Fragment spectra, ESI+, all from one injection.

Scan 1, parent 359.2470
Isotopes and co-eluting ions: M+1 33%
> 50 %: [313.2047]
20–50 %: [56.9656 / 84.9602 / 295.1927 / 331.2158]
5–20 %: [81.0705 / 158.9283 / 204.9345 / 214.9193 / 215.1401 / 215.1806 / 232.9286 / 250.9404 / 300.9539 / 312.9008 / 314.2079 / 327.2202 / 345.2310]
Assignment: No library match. No formula scored well. Precursor loses C2H4 to 331.2158. Low-mass fragments fit 81.0705 C6H9+. It comes off at 12.0 min. CE 40.

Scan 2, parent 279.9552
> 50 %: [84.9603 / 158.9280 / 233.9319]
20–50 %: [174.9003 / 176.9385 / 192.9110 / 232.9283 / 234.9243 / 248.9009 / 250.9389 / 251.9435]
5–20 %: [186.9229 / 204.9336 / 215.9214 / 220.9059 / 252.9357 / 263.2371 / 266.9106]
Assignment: Reads as inorganic or metal-containing ion. The spectrum may be mixed. It comes off at 12.0 min. CE 40.

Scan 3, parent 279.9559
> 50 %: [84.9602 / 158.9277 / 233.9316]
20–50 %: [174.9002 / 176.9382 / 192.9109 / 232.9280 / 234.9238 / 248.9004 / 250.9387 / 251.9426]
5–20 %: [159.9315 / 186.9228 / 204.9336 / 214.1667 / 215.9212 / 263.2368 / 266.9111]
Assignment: Reads as inorganic or metal-containing ion. The spectrum may be mixed. It comes off at 11.9 min. CE 40.

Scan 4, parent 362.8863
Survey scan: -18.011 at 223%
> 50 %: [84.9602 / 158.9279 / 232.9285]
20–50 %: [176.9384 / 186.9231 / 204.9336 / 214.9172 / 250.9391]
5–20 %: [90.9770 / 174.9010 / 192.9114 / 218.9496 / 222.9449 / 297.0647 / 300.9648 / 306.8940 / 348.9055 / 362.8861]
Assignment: Reads as inorganic or metal-containing ion. It comes off at 11.9 min. CE 40.

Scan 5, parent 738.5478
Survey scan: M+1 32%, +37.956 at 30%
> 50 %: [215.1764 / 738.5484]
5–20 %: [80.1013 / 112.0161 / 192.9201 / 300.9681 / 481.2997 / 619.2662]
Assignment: Tentative composition C40H77NNaO9+. This scan alone may not settle the call. It comes off at 12.0 min. CE 40.

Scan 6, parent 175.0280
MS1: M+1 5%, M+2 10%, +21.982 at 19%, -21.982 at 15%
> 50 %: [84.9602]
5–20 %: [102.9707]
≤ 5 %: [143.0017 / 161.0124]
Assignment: Reads as inorganic or metal-containing ion. It comes off at 11.9 min. CE 40.

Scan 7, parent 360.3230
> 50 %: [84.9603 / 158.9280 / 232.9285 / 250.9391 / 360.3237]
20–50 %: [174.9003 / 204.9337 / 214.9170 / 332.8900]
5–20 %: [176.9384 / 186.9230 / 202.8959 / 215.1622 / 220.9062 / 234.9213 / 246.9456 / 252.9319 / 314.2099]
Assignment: The ion is C22H43NNaO+. Another ion of the same compound would help confirm this. Some main peaks are unassigned, so the spectrum may be mixed. The spectrum may be mixed. It comes off at 11.9 min. CE 40.

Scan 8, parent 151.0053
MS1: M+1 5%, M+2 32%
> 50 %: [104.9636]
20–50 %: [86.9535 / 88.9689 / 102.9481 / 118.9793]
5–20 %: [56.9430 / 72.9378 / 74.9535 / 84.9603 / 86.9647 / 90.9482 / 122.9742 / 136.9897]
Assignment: Reads as inorganic or metal-containing ion. It comes off at 11.9 min. CE 40.

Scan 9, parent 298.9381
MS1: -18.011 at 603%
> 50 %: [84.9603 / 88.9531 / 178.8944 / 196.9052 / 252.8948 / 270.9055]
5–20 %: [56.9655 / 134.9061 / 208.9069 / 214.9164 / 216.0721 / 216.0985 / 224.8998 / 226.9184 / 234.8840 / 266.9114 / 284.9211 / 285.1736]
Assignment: Reads as inorganic or metal-containing ion. It comes off at 11.9 min. CE 40.

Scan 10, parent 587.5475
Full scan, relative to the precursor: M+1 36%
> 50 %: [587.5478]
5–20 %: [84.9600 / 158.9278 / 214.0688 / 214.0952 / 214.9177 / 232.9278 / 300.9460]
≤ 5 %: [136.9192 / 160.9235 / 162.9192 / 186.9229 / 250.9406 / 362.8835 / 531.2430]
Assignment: Reads as inorganic or metal-containing ion. It comes off at 11.9 min. CE 40.

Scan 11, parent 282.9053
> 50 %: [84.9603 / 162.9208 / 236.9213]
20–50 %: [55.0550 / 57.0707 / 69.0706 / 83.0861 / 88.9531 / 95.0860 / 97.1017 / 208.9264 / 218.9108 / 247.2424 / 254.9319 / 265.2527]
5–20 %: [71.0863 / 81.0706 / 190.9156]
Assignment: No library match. No formula scored well. Low-mass fragments fit 81.0706 C6H9+, 71.0863 C5H11+, 69.0706 C5H9+, 57.0707 C4H9+, 55.0550 C4H7+. The spectrum may be mixed. It comes off at 11.9 min. CE 40.

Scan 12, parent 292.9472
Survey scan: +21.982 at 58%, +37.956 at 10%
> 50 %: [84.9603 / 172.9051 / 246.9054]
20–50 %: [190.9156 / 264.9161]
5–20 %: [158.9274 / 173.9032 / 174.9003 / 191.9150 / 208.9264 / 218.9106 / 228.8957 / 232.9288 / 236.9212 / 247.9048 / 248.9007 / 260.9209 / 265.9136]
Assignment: Reads as inorganic or metal-containing ion. It comes off at 11.9 min. CE 40.

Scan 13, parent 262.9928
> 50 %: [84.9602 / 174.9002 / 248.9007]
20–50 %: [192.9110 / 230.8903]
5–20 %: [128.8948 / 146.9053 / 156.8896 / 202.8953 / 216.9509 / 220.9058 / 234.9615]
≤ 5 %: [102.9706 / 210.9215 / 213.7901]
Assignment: Reads as inorganic or metal-containing ion. The spectrum may be mixed. It comes off at 11.9 min. CE 40.

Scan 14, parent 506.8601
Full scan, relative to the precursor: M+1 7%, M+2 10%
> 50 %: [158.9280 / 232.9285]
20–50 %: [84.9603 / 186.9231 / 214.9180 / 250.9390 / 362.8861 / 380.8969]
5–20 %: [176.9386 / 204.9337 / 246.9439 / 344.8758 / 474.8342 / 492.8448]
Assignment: Reads as inorganic or metal-containing ion. It comes off at 11.9 min. CE 40.

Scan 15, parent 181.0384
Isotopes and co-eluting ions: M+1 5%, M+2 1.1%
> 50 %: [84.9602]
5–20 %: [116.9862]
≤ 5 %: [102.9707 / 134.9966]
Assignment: Reads as inorganic or metal-containing ion. It comes off at 11.9 min. CE 40.

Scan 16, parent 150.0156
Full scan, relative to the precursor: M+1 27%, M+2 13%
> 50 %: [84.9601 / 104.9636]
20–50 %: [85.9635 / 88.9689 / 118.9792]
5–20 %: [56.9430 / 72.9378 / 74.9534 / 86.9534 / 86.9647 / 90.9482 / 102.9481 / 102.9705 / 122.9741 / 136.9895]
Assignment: Reads as inorganic or metal-containing ion. It comes off at 11.9 min. CE 40.

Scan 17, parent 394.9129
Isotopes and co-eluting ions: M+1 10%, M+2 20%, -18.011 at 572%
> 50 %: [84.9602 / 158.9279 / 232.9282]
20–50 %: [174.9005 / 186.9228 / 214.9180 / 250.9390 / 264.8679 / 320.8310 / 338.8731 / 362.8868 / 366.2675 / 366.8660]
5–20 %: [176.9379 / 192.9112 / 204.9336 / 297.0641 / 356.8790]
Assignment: Reads as inorganic or metal-containing ion. It comes off at 12.0 min. CE 40.

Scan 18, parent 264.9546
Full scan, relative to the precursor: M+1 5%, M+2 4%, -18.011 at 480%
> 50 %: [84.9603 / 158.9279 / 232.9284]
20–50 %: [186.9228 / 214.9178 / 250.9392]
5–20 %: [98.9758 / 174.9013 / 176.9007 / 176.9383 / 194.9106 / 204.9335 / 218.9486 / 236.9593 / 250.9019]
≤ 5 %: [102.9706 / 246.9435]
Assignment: Reads as inorganic or metal-containing ion. It comes off at 12.0 min. CE 40.

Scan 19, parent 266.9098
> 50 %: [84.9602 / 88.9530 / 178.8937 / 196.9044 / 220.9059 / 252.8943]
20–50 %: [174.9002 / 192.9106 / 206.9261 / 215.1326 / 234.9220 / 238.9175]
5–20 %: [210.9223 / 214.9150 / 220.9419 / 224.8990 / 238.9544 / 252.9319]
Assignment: Reads as inorganic or metal-containing ion. The spectrum may be mixed. It comes off at 11.9 min. CE 40.

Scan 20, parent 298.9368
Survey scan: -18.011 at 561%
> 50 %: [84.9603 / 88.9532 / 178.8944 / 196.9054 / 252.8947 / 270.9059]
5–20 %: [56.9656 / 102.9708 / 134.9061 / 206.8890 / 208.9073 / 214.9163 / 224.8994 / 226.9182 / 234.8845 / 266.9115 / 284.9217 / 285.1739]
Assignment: Reads as inorganic or metal-containing ion. It comes off at 11.9 min. CE 40.

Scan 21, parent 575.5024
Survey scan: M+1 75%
> 50 %: [575.5029 [C37H67O4+ (precursor)]]
20–50 %: [67.0550 [C5H7+] / 81.0705 [C6H9+] / 95.0861 [C7H11+] / 232.9280]
5–20 %: [55.0548 [C4H7+] / 57.0706 [C4H9+] / 69.0704 [C5H9+] / 71.0862 [C5H11+] / 79.0547 [C6H7+] / 83.0860 [C6H11+] / 84.9601 / 85.1015 [C6H13+] / 93.0701 [C7H9+] / 109.1014 [C8H13+] / 123.1166 [C9H15+] / 158.9277 / 214.9184]
Assignment: Tentative composition C37H67O4+. The call may need more than this one scan. It comes off at 11.9 min. CE 40.

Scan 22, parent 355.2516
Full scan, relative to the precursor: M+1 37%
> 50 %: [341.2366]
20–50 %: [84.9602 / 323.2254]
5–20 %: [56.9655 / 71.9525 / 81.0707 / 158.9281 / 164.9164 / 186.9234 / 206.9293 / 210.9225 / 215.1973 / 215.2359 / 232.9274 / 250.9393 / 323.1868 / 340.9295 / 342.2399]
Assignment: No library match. No formula scored well. Precursor loses CH4O to 323.2254. Low-mass fragments fit 81.0707 C6H9+. It comes off at 11.9 min. CE 40.

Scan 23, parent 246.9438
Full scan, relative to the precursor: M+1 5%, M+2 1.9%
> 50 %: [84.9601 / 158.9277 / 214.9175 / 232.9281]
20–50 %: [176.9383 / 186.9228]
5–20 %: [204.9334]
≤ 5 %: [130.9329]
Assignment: Reads as inorganic or metal-containing ion. It comes off at 11.9 min. CE 40.

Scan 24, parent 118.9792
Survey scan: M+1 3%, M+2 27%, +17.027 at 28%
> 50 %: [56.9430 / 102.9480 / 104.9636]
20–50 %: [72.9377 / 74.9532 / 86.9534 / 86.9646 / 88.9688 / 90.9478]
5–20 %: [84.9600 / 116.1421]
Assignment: Reads as inorganic or metal-containing ion. It comes off at 11.9 min. CE 40.

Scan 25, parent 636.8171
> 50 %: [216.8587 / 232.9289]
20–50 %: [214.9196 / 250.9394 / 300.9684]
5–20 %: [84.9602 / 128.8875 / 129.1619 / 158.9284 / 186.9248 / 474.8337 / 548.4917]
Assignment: Reads as inorganic or metal-containing ion. The spectrum may be mixed. It comes off at 11.9 min. CE 40.

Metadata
Sample origin: Triticum aestivum
Mass spectrometer: Thermo Q Exactive HF-X Orbitrap
Method: positive polarity, C18
Extract: 80% methanol
Material: grain
Strain: Zhoumai 22
Run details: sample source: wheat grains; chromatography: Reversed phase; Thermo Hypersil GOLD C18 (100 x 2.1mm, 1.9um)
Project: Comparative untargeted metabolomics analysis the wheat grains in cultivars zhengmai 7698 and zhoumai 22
